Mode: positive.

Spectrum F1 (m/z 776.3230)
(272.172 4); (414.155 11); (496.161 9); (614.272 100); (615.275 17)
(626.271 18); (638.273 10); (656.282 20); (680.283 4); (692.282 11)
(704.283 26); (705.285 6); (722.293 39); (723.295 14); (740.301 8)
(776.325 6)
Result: Mass differences fit 3 H2O to 722.293, C6H10O5 to 614.272. Formula: undetermined. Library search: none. RT = 96 s

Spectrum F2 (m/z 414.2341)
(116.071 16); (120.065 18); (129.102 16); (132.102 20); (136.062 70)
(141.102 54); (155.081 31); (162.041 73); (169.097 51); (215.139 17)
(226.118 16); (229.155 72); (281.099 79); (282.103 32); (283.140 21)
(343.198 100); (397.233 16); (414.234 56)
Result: Tentative composition C18H32N5O6+. RT = 108 s.
Annotated peaks: 116.071 C5H10NO2+; 120.065 C4H10NO3+; 129.102 C6H13N2O+; 132.102 C6H14NO2+; 136.062 C5H6N5+; 141.102 C7H13N2O+; 155.081 C7H11N2O2+; 162.041 C6H4N5O+; 169.097 C8H13N2O2+; 215.139 C10H19N2O3+; 226.118 C10H16N3O3+; 229.155 C11H21N2O3+; 283.140 C12H19N4O4+; 343.198 C15H27N4O5+; 397.233 C18H31N5O5+•; 414.234 C18H32N5O6+ precursor

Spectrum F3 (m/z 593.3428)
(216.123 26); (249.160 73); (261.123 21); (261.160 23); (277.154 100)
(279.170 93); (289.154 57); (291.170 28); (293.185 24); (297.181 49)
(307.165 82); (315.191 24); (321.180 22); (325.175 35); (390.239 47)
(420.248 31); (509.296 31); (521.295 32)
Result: Formula candidates: C31H49N2O9+ (91% of fragment height). Under C31H49N2O9+: main product ions: 325.175 C16H25N2O5+, 321.180 C17H25N2O4+, 315.191 C15H27N2O5+, 307.165 C16H23N2O4+, 297.181 C15H25N2O4+, 293.185 C16H25N2O3+, 291.170 C16H23N2O3+, 289.154 C16H21N2O3+, 279.170 C15H23N2O3+, 277.154 C15H21N2O3+, 261.160 C15H21N2O2+, 261.123 C14H17N2O3+, 249.160 C14H21N2O2+, 216.123 C10H18NO4+. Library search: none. RT = 115 s

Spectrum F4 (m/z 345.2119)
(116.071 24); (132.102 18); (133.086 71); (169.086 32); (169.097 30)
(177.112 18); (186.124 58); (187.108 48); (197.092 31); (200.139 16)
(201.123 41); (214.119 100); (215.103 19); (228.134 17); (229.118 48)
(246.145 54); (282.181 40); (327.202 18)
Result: Likely formula C15H28N4O5 ([M+H]+, ion C15H29N4O5+). This scan alone may not settle the call. RT = 118 s.
Annotated peaks: 116.071 C5H10NO2+; 132.102 C6H14NO2+; 133.086 C6H13O3+; 169.086 C9H13O3+; 169.097 C8H13N2O2+; 177.112 C8H17O4+; 186.124 C8H16N3O2+; 187.108 C8H15N2O3+; 197.092 C9H13N2O3+; 200.139 C9H18N3O2+; 201.123 C9H17N2O3+; 214.119 C9H16N3O3+; 215.103 C9H15N2O4+; 228.134 C10H18N3O3+; 229.118 C10H17N2O4+; 246.145 C10H20N3O4+; 282.181 C14H24N3O3+; 327.202 C15H27N4O4+

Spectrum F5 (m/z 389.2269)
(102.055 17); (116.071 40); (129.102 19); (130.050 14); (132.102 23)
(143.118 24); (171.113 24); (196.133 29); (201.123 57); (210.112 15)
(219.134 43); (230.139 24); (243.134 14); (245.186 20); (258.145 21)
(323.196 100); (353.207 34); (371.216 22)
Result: Mass differences fit H2O to 371.216. Formula candidates: C18H33N2O7+ (87% of fragment height). The first would be C18H32N2O7 as [M+H]+. Under C18H33N2O7+: peaks explained: 353.207 C18H29N2O5+, 323.196 C17H27N2O4+, 245.186 C12H25N2O3+, 243.134 C11H19N2O4+, 230.139 C11H20NO4+, 219.134 C9H19N2O4+, 210.112 C11H16NO3+, 201.123 C9H17N2O3+, 196.133 C11H18NO2+, 171.113 C8H15N2O2+, 143.118 C7H15N2O+, 132.102 C6H14NO2+, 130.050 C5H8NO3+, 129.102 C6H13N2O+, 116.071 C5H10NO2+, 102.055 C4H8NO2+. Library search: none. RT = 127 s

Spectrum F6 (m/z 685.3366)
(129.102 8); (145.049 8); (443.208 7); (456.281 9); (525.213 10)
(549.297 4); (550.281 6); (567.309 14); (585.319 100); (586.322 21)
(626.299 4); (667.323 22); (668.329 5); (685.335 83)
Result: Low-mass fragments fit 145.049 C6H9O4+, 129.102 C6H13N2O+. Formula: undetermined. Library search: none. RT = 132 s

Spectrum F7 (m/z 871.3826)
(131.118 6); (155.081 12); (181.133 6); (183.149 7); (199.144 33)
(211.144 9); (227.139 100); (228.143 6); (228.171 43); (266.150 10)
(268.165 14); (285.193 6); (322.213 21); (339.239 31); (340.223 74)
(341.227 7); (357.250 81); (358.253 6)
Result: Low-mass fragments fit 155.081 C7H11N2O2+, 131.118 C6H15N2O+. Formula: undetermined. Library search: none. RT = 151 s

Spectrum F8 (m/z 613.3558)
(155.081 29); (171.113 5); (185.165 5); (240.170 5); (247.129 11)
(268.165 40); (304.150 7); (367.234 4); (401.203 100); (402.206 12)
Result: Likely formula C28H48N6O9 ([M+H]+, ion C28H49N6O9+). This scan alone may not settle the call. RT = 171 s.
Annotated peaks: 155.081 C7H11N2O2+; 171.113 C8H15N2O2+; 185.165 C10H21N2O+; 240.170 C12H22N3O2+; 247.129 C10H19N2O5+; 268.165 C13H22N3O3+; 304.150 C12H22N3O6+; 367.234 C18H31N4O4+; 401.203 C17H29N4O7+

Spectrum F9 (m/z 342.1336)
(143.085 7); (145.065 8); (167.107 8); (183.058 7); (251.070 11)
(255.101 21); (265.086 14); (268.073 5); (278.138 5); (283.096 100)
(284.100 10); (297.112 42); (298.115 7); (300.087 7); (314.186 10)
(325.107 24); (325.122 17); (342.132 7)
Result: Tentative composition C19H20NO5+. RT = 232 s.
Annotated peaks: 143.085 C11H11+; 145.065 C10H9O+; 167.107 C10H15O2+; 251.070 C16H11O3+; 255.101 C16H15O3+; 265.086 C17H13O3+; 283.096 C17H15O4+; 297.112 C18H17O4+; 300.087 C16H14NO5+; 325.107 C19H17O5+; 342.132 C19H20NO5+ precursor

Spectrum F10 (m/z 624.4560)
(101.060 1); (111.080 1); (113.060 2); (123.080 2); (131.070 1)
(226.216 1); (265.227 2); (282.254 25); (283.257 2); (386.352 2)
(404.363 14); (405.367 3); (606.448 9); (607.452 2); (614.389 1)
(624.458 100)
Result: Formula candidates: C34H62N3O7+ (88% of fragment height). The first would be C34H61N3O7 as [M+H]+. Under C34H62N3O7+: main product ions: 606.448 C34H60N3O6+, 404.363 C25H46N3O+, 386.352 C25H44N3+, 282.254 C16H32N3O+, 265.227 C16H29N2O+, 226.216 C14H28NO+, 131.070 C6H11O3+, 123.080 C8H11O+, 113.060 C6H9O2+, 111.080 C7H11O+, 101.060 C5H9O2+. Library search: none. RT = 321 s

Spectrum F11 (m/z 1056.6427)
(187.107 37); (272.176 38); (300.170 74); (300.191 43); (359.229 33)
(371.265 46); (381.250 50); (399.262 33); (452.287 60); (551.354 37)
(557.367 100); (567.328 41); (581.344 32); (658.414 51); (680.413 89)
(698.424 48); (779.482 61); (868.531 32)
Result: Formula: undetermined. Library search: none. RT = 327 s

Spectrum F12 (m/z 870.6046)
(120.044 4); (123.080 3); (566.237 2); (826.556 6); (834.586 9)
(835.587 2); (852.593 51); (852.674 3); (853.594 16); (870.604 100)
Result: Mass differences fit H2O to 852.593, 2 H2O to 834.586. Low-mass fragments fit 123.080 C8H11O+. Formula: undetermined. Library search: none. RT = 343 s

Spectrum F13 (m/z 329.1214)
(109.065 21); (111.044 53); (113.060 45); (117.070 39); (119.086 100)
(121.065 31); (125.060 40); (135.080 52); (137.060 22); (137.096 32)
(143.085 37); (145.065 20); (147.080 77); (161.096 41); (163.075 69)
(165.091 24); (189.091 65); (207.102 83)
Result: Likely formula C15H20O8 ([M+H]+, ion C15H21O8+). RT = 351 s.
Annotated peaks: 109.065 C7H9O+; 111.044 C6H7O2+; 113.060 C6H9O2+; 117.070 C9H9+; 119.086 C9H11+; 121.065 C8H9O+; 125.060 C7H9O2+; 135.080 C9H11O+; 137.060 C8H9O2+; 137.096 C9H13O+; 143.085 C11H11+; 145.065 C10H9O+; 147.080 C10H11O+; 161.096 C11H13O+; 163.075 C10H11O2+; 165.091 C10H13O2+; 189.091 C12H13O2+; 207.102 C12H15O3+

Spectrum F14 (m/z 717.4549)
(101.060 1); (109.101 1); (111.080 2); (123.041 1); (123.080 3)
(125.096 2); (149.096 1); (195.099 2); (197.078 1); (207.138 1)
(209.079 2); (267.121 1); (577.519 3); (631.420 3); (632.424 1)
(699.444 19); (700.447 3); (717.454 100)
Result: Likely formula C39H66O10 ([M+Na]+, ion C39H66NaO10+). Another ion of the same compound would help confirm this. RT = 496 s.
Annotated peaks: 101.060 C5H9O2+; 109.101 C8H13+; 111.080 C7H11O+; 123.041 C5H8NaO2+; 123.080 C8H11O+; 125.096 C8H13O+; 149.096 C10H13O+; 195.099 C9H16NaO3+; 197.078 C8H14NaO4+; 207.138 C13H19O2+; 209.079 C9H14NaO4+; 267.121 C12H20NaO5+; 699.444 C39H64NaO9+; 717.454 C39H66NaO10+ precursor

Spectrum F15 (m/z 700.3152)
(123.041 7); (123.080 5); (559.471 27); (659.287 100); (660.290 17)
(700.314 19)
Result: Formula: undetermined. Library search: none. RT = 499 s

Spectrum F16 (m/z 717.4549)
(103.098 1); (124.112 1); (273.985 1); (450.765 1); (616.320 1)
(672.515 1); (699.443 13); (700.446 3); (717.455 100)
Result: Likely formula C39H66O10 ([M+Na]+, ion C39H66NaO10+). Another ion of the same compound would help confirm this. RT = 544 s.
Annotated peaks: 699.443 C39H64NaO9+; 717.455 C39H66NaO10+ precursor

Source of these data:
MS platform: Q Exactive
Run type: pooled QC
Method: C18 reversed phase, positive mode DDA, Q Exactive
Study: 100 actinobacteria strains in ISP-2 media
Keywords: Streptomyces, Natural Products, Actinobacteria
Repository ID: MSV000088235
